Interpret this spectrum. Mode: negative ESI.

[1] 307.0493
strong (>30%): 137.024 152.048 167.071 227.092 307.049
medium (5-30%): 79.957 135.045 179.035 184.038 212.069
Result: C11H15O8S-; most likely C11H16O8S as [M-H]-. No structure assigned. (p = 0.78). CE 27.5.
Annotated peaks: 135.045 C8H7O2-; 137.024 C7H5O3-; 152.048 C8H8O3-•; 167.071 C9H11O3-; 179.035 C9H7O4-; 184.038 C8H8O5-•; 227.092 C11H15O5- (loss of SO3); 307.049 C11H15O8S- (precursor)

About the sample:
Organism listed for the study: Helianthus annuus
Mass spectrometer: Q Exactive
Title: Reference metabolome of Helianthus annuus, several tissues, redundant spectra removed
